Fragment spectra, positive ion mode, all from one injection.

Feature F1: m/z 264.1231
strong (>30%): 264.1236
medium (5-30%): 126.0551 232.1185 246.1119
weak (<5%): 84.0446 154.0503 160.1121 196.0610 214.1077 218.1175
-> Low-mass fragments fit 160.1121 C11H14N+, 154.0503 C7H8NO3+, 126.0551 C6H8NO2+, 84.0446 C4H6NO+. Commonly read as 84.0446 (glutamate or glutamine fragment), though other structures fit. RT 2.0 min.

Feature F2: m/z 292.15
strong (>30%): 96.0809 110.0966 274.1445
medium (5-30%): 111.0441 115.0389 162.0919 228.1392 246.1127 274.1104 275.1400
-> Reads as calcium adduct ion (CaC11H28N2O2S+). RT 2.2 min.

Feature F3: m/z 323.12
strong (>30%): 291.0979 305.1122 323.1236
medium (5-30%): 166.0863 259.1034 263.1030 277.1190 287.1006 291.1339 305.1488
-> No annotation. RT 2.7 min.

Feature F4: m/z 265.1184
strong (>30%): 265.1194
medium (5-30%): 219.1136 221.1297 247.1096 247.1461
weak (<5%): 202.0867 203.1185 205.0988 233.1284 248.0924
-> Unknown. RT 2.2 min.

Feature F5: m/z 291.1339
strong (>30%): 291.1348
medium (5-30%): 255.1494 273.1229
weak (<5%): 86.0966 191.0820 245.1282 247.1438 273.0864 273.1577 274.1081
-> Low-mass fragments fit 86.0966 C5H12N+. Commonly read as 86.0966 (leucine or isoleucine immonium), though other structures fit. RT 2.5 min.

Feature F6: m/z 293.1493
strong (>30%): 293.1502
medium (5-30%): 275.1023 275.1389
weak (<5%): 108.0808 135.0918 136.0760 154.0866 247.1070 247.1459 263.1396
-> Low-mass fragments fit 154.0866 C8H12NO2+, 136.0760 C8H10NO+, 135.0918 C8H11N2+, 108.0808 C7H10N+. Commonly read as 136.0760 (tyrosine immonium), though other structures fit. RT 2.3 min.

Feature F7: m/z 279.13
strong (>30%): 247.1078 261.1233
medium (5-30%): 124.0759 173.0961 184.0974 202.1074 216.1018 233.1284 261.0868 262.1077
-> Low-mass fragments fit 124.0759 C7H10NO+. RT 2.4 min.

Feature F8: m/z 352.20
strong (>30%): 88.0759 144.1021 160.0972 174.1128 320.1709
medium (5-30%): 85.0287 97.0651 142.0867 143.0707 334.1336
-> Low-mass fragments fit 174.1128 C8H16NO3+, 160.0972 C7H14NO3+, 144.1021 C7H14NO2+, 143.0707 C7H11O3+, 142.0867 C7H12NO2+, 97.0651 C6H9O+, 88.0759 C4H10NO+, 85.0287 C4H5O2+. RT 2.3 min.

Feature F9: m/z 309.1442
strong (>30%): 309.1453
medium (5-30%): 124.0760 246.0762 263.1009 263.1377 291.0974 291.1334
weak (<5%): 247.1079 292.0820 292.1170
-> Low-mass fragments fit 124.0760 C7H10NO+. RT 2.1 min.

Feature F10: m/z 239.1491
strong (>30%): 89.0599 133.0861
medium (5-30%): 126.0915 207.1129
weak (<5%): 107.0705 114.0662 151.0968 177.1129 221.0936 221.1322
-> Low-mass fragments fit 133.0861 C6H13O3+, 126.0915 C7H12NO+, 89.0599 C4H9O2+. Commonly read as 133.0861 (polyethylene glycol unit), 89.0599 (polyethylene glycol unit), though other structures fit. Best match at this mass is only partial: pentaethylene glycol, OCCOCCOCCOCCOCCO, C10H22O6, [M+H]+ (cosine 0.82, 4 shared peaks). RT 2.4 min.

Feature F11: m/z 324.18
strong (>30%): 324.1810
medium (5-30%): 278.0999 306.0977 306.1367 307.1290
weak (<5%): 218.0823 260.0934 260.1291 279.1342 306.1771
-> No annotation. RT 2.6 min.

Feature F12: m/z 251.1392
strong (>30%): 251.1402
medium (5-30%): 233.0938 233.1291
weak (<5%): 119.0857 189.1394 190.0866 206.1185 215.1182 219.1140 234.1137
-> Low-mass fragments fit 119.0857 C9H11+. RT 2.2 min.

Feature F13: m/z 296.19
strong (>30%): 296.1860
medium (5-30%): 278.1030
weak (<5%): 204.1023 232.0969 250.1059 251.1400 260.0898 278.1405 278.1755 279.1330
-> Not annotated. RT 2.6 min.

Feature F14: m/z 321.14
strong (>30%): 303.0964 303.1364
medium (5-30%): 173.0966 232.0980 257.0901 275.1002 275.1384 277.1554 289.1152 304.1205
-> Reads as calcium adduct ion (CaC11H27N3O3S+). RT 2.6 min.

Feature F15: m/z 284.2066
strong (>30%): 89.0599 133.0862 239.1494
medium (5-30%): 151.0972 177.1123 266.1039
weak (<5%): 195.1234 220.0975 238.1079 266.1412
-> Unknown. RT 2.4 min.

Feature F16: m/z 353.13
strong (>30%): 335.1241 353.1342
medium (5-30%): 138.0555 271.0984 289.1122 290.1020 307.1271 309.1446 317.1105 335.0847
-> Reads as calcium adduct ion (CaC11H27N3O5S+). RT 2.1 min.

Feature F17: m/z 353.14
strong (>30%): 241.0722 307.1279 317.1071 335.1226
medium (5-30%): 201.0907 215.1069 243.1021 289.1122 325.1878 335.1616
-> Reads as metal adduct ion. RT 2.5 min.

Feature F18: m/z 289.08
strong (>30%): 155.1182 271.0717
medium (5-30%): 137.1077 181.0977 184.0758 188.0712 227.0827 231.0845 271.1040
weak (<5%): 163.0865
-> Low-mass fragments fit 137.1077 C8H13N2+. RT 2.5 min.

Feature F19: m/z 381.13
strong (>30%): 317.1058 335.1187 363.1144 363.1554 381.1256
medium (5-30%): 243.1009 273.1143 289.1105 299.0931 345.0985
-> Unassigned. RT 2.6 min.

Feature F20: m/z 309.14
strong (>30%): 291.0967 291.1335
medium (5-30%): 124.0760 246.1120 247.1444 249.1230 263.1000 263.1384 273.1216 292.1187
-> Reads as metal adduct ion. RT 2.6 min.

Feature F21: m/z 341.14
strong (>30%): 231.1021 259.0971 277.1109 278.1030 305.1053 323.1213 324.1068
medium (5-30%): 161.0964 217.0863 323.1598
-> Not annotated. RT 2.5 min.

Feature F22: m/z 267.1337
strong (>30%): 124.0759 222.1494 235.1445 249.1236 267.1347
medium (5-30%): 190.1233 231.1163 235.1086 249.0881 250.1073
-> Low-mass fragments fit 124.0759 C7H10NO+. RT 2.4 min.

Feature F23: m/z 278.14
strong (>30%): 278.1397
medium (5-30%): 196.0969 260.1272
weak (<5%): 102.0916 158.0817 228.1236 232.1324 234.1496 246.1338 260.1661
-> Low-mass fragments fit 158.0817 C7H12NO3+, 102.0916 C5H12NO+. RT 2.5 min.

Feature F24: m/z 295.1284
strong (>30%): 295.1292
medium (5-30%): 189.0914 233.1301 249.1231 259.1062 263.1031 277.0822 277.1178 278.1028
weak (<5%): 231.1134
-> Unknown. RT 2.2 min.

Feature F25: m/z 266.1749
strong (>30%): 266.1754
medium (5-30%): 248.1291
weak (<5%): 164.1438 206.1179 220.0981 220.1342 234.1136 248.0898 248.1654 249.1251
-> Low-mass fragments fit 164.1438 C11H18N+. RT 2.2 min.

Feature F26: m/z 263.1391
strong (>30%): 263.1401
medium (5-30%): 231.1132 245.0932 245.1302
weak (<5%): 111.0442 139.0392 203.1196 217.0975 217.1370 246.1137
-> Low-mass fragments fit 139.0392 C7H7O3+, 111.0442 C6H7O2+. RT 2.5 min.

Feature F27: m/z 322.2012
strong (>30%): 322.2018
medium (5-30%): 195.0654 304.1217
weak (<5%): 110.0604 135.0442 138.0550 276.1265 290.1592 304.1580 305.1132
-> Low-mass fragments fit 138.0550 C7H8NO2+, 110.0604 C6H8NO+. RT 2.4 min.

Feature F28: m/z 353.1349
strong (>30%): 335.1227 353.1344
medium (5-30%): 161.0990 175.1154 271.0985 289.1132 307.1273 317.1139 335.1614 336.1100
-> No annotation. RT 2.3 min.

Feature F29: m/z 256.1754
strong (>30%): 89.0599 133.0862 239.1494
medium (5-30%): 151.0970 177.1126 196.1332
weak (<5%): 107.0706 195.1237 238.1077 238.1446
-> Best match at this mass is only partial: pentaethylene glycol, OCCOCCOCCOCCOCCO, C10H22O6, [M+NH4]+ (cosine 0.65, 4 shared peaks). RT 2.4 min.

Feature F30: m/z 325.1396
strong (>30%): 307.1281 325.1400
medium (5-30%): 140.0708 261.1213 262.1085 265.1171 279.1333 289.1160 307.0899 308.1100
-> Low-mass fragments fit 140.0708 C7H10NO2+. RT 2.6 min.

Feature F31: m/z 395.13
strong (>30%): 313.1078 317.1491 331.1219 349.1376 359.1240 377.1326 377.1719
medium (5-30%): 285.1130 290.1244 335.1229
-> Not annotated. RT 2.6 min.

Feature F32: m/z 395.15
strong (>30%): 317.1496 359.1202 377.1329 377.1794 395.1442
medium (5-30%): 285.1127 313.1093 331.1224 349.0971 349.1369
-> Reads as calcium adduct ion (CaC16H32O6Cl+). A better scan would help confirm this. RT 2.6 min.

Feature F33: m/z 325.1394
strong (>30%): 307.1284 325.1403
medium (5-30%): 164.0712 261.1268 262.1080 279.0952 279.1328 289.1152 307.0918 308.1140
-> No confident match or formula. RT 2.2 min.

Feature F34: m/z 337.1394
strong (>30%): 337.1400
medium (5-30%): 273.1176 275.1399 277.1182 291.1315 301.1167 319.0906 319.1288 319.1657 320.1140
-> No annotation. RT 2.2 min.

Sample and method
Source given for the study: environmental samples
MS platform: Q Exactive
Method: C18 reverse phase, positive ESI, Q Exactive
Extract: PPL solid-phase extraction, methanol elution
Material: seawater dissolved organic matter
Title: Marine Environmental Metabolomics CCE 2017
Tags: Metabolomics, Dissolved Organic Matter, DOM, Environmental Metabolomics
